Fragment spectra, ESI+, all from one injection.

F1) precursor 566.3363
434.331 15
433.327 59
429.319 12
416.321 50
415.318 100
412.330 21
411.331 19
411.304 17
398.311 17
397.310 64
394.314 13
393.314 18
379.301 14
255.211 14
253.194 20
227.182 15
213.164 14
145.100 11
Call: Ion formula C27H52NO9S+; adduct and structure open. Class: Steroids and steroid derivatives. Elutes at 4.6 min.
Peaks:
  m/z 145.100 C11H13+
  m/z 213.164 C16H21+
  m/z 253.194 C19H25+
  m/z 255.211 C19H27+
  m/z 379.301 C24H43OS+ (loss of C3H9NO8)
  m/z 397.310 C24H45O2S+ (loss of C3H7NO7)
  m/z 411.331 C25H47O2S+ (loss of C2H5NO7)
  m/z 429.319 C24H45O6+ (loss of C3H7NO3S)

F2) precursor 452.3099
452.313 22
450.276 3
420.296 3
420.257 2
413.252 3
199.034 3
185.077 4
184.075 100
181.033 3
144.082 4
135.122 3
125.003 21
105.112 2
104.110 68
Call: Best ion formula, uncertain: C22H47NO6P+. This scan alone may not settle the call. Elutes at 5.3 min.

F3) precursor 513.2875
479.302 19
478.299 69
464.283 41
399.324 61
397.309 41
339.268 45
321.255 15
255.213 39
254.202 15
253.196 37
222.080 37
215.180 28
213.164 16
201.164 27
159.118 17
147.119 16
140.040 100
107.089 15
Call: Best ion formula, uncertain: C27H45O7S+. This scan alone may not settle the call. Elutes at 4.7 min.

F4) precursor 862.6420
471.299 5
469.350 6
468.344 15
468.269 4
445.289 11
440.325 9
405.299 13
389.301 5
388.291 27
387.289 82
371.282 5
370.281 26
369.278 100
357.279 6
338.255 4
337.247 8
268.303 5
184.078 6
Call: Best ion formula, uncertain: C50H88NO10+. This ion alone may not settle the call. Elutes at 5.6 min.
Peaks:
  m/z 184.078 C12H10NO+
  m/z 268.303 C18H38N+
  m/z 338.255 C16H36NO6+
  m/z 357.279 C24H37O2+
  m/z 369.278 C25H37O2+
  m/z 387.289 C25H39O3+
  m/z 405.299 C25H41O4+
  m/z 440.325 C21H46NO8+
  m/z 445.289 C34H37+

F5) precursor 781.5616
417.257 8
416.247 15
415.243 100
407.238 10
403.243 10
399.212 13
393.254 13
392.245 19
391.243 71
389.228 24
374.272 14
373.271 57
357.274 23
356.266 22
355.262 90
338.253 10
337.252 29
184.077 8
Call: Best ion formula, uncertain: C48H77O8+. Elutes at 5.3 min.
Peaks:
  m/z 337.252 C24H33O+
  m/z 355.262 C24H35O2+
  m/z 373.271 C24H37O3+
  m/z 389.228 C30H29+
  m/z 391.243 C30H31+
  m/z 393.254 C30H33+
  m/z 399.212 C31H27+
  m/z 403.243 C31H31+
  m/z 407.238 C30H31O+
  m/z 415.243 C32H31+
  m/z 417.257 C32H33+

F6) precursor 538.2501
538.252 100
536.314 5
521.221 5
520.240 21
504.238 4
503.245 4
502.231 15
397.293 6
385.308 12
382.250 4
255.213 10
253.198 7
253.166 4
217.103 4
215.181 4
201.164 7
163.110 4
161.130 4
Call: Mass differences fit H2O to 520.240, 2 H2O to 502.231. Elutes at 4.7 min.

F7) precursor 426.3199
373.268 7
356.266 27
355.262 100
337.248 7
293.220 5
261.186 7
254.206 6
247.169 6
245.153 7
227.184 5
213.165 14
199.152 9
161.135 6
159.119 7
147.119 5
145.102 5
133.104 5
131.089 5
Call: [M+NH4]+ of C24H40O5; a weak lead is cholic acid, CC(CCC(=O)O)C1CCC2C3C(O)CC4CC(O)CCC4(C)C3CC(O)C12C or something close to it. Class: Steroids and steroid derivatives. This scan alone may not settle the call. Elutes at 5.0 min.
Peaks:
  m/z 145.102 C11H13+
  m/z 213.165 C16H21+
  m/z 355.262 C24H35O2+ (loss of H9NO3)
Possible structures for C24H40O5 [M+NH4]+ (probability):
  Muricholic acid, CC(CCC(=O)O)C1CCC2C3C(O)C(O)C4CC(O)CCC4(C)C3CCC12C (0.25)
  cholic acid, CC(CCC(=O)O)C1CCC2C3C(O)CC4CC(O)CCC4(C)C3CC(O)C12C (0.12)
  CC(CCC(=O)O)C1CC(O)C2C3CCC4CC(O)CCC4(C)C3C(O)CC12C (0.04)
  not listed (0.59)

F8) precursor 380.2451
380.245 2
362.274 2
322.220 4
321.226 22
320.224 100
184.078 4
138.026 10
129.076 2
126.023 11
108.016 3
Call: Best ion formula, uncertain: C21H34NO5+. This scan alone may not settle the call. Elutes at 5.4 min.
Peaks:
  m/z 320.224 C19H30NO3+ (loss of C2H4O2)
  m/z 380.245 C21H34NO5+ precursor

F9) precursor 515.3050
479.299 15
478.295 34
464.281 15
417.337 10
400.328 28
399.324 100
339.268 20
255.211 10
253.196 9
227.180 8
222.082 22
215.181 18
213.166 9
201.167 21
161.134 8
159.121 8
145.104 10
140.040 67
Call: Best ion formula, uncertain: C27H47O7S+. Some main peaks are unassigned, so the spectrum may be mixed. Elutes at 4.7 min.

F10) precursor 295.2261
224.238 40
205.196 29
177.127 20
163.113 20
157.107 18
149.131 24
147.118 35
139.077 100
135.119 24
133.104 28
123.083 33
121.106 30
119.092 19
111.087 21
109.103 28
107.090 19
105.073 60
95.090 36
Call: Best ion formula, uncertain: C18H31O3+. Elutes at 5.4 min.

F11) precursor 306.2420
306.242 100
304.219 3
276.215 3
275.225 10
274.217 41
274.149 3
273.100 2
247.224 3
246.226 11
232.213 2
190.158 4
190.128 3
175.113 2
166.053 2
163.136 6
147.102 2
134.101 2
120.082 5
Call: Best ion formula, uncertain: C19H32NO2+. Elutes at 4.6 min.
Peaks:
  m/z 120.082 C8H10N+ (loss of C11H22O2)
  m/z 175.113 C12H15O+ (loss of C7H17NO)
  m/z 190.158 C13H20N+ (loss of C6H12O2)
  m/z 274.217 C18H28NO+ (loss of CH4O)
  m/z 306.242 C19H32NO2+ precursor

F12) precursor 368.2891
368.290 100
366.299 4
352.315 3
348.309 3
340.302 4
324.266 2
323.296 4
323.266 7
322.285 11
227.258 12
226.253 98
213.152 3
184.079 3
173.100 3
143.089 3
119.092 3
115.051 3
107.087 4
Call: Mass differences fit CH2O2 to 322.285. Candidate ion formulas, none certain: C20H38N3O3+, score 0.43. Elutes at 5.7 min.

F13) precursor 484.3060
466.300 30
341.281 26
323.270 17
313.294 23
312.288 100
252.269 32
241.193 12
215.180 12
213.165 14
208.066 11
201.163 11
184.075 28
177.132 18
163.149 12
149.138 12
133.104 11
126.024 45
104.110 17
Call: [M+H]+ of C26H45NO5S; best candidate, uncertain: Taurolithocholic acid, CC(CCC(=O)NCCS(=O)(=O)O)C1CCC2C3CCC4CC(O)CCC4(C)C3CCC12C. Class: Steroids and steroid derivatives. Elutes at 5.3 min.
Peaks:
  m/z 133.104 C7H17S+
  m/z 163.149 C12H19+
  m/z 177.132 C9H21OS+
  m/z 184.075 C12H10NO+
  m/z 201.163 C15H21+
  m/z 208.066 C7H14NO4S+
  m/z 215.180 C16H23+
  m/z 241.193 C18H25+
  m/z 252.269 C17H34N+
  m/z 312.288 C19H38NO2+ (loss of C7H8O3S)
  m/z 323.270 C24H35+ (loss of C2H11NO5S)
  m/z 341.281 C24H37O+ (loss of C2H9NO4S)
  m/z 466.300 C26H44NO4S+ (loss of H2O)
Possible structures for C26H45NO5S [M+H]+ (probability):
  Taurolithocholic acid, CC(CCC(=O)NCCS(=O)(=O)O)C1CCC2C3CCC4CC(O)CCC4(C)C3CCC12C (0.52)
  CC(CCC(=O)NCCS(=O)(=O)O)C1CCC2C3CCC4CC(O)CCC4(C)C3CC(C)C12 (0.04)
  not listed (0.44)

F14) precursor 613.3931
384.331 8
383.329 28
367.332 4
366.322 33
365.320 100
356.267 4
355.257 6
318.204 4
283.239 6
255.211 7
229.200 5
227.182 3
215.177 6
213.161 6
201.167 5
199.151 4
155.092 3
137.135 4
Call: Best ion formula, uncertain: C33H57O10+. This scan alone may not settle the call. Some main peaks are unassigned, so the spectrum may be mixed. Elutes at 5.0 min.

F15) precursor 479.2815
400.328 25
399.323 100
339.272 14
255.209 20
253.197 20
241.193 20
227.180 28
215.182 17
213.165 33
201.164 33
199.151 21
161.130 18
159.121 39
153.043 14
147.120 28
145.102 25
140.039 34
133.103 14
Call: Best ion formula, uncertain: C27H43O5S+. Class: Steroids and steroid derivatives. Elutes at 4.8 min.
Peaks:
  m/z 133.103 C10H13+
  m/z 145.102 C11H13+
  m/z 147.120 C8H19S+
  m/z 159.121 C9H19S+
  m/z 199.151 C12H23S+
  m/z 201.164 C15H21+
  m/z 227.180 C17H23+
  m/z 241.193 C18H25+
  m/z 255.209 C19H27+
  m/z 339.272 C21H39OS+ (loss of C6H4O4)
  m/z 399.323 C27H43O2+ (loss of SO3)

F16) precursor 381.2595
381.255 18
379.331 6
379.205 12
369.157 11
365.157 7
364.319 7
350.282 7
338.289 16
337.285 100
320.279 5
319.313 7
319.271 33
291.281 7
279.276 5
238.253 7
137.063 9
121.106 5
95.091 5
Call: Best ion formula, uncertain: C20H38NaO5+. This ion alone may not settle the call. Some main peaks are unassigned, so the spectrum may be mixed. Elutes at 5.6 min.

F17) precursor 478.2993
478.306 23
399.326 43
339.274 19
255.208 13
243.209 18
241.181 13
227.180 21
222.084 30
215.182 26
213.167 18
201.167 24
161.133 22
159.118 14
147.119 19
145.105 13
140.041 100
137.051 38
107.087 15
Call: Best ion formula, uncertain: C27H44NO4S+. Class: Steroids and steroid derivatives. Elutes at 4.9 min.
Peaks:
  m/z 107.087 C8H11+
  m/z 145.105 C8H17S+
  m/z 147.119 C8H19S+
  m/z 159.118 C12H15+
  m/z 161.133 C12H17+
  m/z 201.167 C12H25S+
  m/z 213.167 C13H25S+
  m/z 227.180 C17H23+
  m/z 241.181 C14H25O3+
  m/z 243.209 C18H27+
  m/z 255.208 C19H27+
  m/z 339.274 C21H39OS+ (loss of C6H5NO3)
  m/z 399.326 C27H43O2+ (loss of HNO2S)

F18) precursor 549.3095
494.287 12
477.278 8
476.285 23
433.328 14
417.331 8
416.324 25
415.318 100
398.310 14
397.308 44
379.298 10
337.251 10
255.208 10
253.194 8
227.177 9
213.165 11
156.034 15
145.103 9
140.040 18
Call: Ion formula C27H49O9S+; adduct and structure open. This scan alone may not settle the call. Some main peaks are unassigned, so the spectrum may be mixed. Elutes at 4.6 min.

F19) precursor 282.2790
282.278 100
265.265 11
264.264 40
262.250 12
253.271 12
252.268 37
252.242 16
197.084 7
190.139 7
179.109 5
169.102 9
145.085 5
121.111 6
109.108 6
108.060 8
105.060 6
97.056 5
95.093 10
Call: Best ion formula, uncertain: C18H36NO+. Elutes at 5.4 min.

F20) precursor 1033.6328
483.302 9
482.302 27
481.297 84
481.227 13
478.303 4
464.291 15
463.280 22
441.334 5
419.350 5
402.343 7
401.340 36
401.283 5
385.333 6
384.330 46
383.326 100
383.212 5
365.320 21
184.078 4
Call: Best ion formula, uncertain: C54H97O14S2+. Elutes at 5.4 min.
Peaks:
  m/z 383.212 C17H35O7S+
  m/z 401.283 C29H37O+
  m/z 401.340 C27H45O2+
  m/z 419.350 C27H47O3+
  m/z 441.334 C29H45O3+
  m/z 463.280 C30H39O4+

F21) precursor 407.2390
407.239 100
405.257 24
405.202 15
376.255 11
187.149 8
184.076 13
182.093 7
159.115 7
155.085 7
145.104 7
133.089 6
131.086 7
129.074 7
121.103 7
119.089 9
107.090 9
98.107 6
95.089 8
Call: By mass alone: 131.086 C10H11+, 121.103 C9H13+. Elutes at 5.1 min.

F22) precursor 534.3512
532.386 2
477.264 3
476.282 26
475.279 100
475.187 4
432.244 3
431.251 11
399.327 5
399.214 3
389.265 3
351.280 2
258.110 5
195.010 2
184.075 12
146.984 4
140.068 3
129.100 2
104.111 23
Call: [M+Na]+ of C25H54NO7P; a weak lead is 1-O-(2-methoxyhexadecyl)-glycerol-3-phosphocholine, CCCCCCCCCCCCCCC(COCC(O)COP(=O)([O-])OCC[N+](C)(C)C)OC or something close to it. Class: Glycerophospholipids. Elutes at 5.9 min.
Peaks:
  m/z 431.251 C20H41NaO6P+ (loss of C5H13NO)
  m/z 475.279 C22H45NaO7P+ (loss of C3H9N)
Possible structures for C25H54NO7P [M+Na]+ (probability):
  1-O-(2-methoxyhexadecyl)-glycerol-3-phosphocholine, CCCCCCCCCCCCCCC(COCC(O)COP(=O)([O-])OCC[N+](C)(C)C)OC (0.51)
  CCCCCCCCCCCCCCCC(C)(O)OCC(O)COP(=O)([O-])OCC[N+](C)(C)C (0.05)
  CCCCCCCCCCCCCCCCOCC(COP(=O)([O-])OCC[N+](C)(C)C)OCO (in silico) (0.03)
  not listed (0.41)

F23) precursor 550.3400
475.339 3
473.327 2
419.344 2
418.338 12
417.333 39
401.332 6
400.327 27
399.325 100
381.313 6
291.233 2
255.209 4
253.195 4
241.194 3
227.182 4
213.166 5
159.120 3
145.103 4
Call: C27H52NO8S+; most likely C27H48O8S as [M+NH4]+. No structure assigned. Elutes at 4.8 min.

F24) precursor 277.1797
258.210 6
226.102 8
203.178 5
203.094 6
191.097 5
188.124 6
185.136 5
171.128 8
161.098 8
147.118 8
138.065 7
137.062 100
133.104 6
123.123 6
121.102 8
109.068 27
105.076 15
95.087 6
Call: Best ion formula, uncertain: C17H25O3+. Some main peaks are unassigned, so the spectrum may be mixed. Elutes at 5.0 min.

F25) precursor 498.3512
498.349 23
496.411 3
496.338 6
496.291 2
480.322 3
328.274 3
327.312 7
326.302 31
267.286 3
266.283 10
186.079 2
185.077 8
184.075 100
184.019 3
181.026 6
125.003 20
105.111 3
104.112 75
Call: Ion formula C24H53NO7P+; adduct and structure open. Elutes at 5.6 min.

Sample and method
Source given for the study: animalia
MS platform: maXis
Preparation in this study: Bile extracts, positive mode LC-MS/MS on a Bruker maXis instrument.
Method: positive mode LC-MS/MS, maXis
Material: bile
Title: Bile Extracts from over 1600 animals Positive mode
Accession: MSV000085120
